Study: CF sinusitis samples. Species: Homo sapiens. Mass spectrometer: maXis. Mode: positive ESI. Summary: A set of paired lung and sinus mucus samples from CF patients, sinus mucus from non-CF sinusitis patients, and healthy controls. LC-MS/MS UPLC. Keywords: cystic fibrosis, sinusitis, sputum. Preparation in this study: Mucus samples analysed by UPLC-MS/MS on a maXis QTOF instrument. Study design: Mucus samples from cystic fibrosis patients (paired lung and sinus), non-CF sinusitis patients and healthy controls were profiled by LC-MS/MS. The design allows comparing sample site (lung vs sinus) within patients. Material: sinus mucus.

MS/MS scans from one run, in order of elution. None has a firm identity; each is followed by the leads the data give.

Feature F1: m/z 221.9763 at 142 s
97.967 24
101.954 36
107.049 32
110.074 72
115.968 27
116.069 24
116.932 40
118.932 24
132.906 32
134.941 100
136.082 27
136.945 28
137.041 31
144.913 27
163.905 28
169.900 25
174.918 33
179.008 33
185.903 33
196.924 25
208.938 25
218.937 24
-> Reads as inorganic or metal-containing ion. Estimated probability 0.65.

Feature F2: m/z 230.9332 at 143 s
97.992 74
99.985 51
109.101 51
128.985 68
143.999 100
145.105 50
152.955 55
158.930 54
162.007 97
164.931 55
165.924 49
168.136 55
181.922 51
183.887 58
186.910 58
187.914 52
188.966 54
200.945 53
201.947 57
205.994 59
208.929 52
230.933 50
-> Reads as inorganic or metal-containing ion. Estimated probability 0.65.

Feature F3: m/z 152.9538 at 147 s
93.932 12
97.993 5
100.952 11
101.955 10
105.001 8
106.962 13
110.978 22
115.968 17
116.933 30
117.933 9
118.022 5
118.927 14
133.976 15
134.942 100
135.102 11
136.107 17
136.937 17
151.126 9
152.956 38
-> Reads as inorganic or metal-containing ion. Estimated probability 0.65.

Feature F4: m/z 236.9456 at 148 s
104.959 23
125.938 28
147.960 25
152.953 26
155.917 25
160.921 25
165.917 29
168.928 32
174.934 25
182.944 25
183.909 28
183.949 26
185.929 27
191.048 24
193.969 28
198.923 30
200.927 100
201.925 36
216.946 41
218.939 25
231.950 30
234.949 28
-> Reads as inorganic or metal-containing ion. Estimated probability 0.65.

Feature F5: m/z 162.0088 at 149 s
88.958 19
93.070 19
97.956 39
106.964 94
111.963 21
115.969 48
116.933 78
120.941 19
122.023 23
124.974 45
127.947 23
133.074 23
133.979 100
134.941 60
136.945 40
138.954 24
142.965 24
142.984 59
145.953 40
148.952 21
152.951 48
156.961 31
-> Reads as inorganic or metal-containing ion. Estimated probability 0.65.

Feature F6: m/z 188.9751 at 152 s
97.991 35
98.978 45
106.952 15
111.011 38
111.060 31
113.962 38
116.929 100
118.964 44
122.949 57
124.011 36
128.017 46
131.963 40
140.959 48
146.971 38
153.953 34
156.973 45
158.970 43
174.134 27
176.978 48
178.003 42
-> Reads as inorganic or metal-containing ion. Estimated probability 0.65.

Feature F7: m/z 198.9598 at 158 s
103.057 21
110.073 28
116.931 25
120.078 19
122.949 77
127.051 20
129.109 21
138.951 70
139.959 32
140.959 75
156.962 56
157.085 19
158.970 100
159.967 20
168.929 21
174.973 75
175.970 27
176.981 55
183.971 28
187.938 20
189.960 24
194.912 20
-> Reads as inorganic or metal-containing ion. Estimated probability 0.65.

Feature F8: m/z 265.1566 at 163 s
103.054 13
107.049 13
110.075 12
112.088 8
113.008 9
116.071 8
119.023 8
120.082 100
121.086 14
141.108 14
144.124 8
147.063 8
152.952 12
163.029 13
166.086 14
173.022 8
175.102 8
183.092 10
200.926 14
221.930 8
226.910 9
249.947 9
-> C14H21N2O3+; most likely C14H20N2O3 as [M+H]+. No structure assigned.

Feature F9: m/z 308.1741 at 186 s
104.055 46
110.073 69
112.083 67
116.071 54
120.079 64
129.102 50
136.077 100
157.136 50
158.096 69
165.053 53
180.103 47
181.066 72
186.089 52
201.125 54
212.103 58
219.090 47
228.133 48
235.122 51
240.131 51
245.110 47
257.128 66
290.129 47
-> Best ion formula, uncertain: C13H26NO7+. This spectrum alone may not be enough to confirm it.

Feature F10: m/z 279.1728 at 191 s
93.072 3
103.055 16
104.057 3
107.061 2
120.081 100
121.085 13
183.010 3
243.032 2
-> C15H23N2O3+; most likely C15H22N2O3 as [M+H]+. No structure assigned. A better scan would help confirm this. Estimated probability 0.91.
Annotated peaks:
- 103.055 C8H7+
- 120.081 C8H10N+

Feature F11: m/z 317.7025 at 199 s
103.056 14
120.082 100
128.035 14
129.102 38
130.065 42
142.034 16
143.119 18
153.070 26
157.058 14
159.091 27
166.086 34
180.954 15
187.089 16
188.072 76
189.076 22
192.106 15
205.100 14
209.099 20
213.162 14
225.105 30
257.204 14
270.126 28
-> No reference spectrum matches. No formula scored well.

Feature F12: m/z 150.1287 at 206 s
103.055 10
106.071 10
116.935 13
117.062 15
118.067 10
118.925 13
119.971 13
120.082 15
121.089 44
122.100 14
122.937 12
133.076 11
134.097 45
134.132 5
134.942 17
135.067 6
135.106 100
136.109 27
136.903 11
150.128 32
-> The ion is C10H16N+. A better scan would help confirm this. Some main peaks are unassigned, so the spectrum may be mixed.

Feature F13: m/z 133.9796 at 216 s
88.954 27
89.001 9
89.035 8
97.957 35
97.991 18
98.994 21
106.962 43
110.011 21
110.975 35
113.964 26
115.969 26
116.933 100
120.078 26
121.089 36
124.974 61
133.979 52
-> Reads as inorganic or metal-containing ion. Estimated probability 0.80.

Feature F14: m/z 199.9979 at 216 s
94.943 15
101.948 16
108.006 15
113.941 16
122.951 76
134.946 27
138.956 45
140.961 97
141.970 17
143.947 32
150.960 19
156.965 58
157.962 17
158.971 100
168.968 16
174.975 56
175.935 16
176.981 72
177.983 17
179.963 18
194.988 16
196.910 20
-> Reads as inorganic or metal-containing ion. Estimated probability 0.80.

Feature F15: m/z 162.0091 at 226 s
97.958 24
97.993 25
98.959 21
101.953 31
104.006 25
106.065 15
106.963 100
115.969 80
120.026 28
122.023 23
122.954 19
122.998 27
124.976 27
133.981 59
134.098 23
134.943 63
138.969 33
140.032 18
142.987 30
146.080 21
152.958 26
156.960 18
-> Reads as inorganic or metal-containing ion. Estimated probability 0.65.

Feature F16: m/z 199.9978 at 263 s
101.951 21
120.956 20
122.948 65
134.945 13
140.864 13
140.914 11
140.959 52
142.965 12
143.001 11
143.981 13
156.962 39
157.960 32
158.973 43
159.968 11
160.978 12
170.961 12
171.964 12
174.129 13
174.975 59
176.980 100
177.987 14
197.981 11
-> Reads as inorganic or metal-containing ion. Estimated probability 0.80.

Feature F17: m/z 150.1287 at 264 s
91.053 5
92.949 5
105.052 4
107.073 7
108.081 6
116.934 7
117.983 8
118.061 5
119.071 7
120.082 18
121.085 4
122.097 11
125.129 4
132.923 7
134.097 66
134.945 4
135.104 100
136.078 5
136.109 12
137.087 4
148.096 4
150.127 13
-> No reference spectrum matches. Candidate ion formulas, none certain: C10H16N+ (score 0.77, explains 48%). The first would be C10H15N as [M+H]+. Under C10H16N+: fragments: 134.097 C9H12N+, 122.097 C8H12N+, 120.082 C8H10N+, 108.081 C7H10N+. Precursor loses C2H4 to 122.097.

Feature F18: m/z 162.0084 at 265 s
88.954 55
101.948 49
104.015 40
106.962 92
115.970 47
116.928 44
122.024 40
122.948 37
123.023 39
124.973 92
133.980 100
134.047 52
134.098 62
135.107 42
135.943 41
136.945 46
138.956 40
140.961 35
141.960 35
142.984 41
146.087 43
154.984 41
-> Reads as inorganic or metal-containing ion. Estimated probability 0.65.

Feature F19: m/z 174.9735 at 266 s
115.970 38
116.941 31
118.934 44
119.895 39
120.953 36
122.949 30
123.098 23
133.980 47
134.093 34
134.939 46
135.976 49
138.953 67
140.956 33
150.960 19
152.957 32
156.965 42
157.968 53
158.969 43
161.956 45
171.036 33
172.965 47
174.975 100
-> Reads as inorganic or metal-containing ion. Estimated probability 0.65.

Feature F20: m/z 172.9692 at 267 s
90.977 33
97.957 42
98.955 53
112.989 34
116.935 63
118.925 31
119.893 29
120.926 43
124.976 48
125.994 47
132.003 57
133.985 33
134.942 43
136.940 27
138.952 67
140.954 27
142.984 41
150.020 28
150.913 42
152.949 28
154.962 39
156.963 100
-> Reads as inorganic or metal-containing ion. Estimated probability 0.65.

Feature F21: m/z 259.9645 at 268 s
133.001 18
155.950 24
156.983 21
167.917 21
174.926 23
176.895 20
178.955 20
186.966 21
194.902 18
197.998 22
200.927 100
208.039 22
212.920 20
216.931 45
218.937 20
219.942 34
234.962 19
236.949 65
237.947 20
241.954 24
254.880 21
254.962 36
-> Best ion formula, uncertain: C7H9Cl3NO3+. A better scan would help confirm this. Some main peaks are unassigned, so the spectrum may be mixed.

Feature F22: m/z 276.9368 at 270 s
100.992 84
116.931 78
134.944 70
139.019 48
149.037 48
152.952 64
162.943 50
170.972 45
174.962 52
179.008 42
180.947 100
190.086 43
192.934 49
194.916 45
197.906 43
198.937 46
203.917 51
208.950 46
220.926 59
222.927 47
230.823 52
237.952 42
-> Reads as inorganic or metal-containing ion. Estimated probability 0.65.
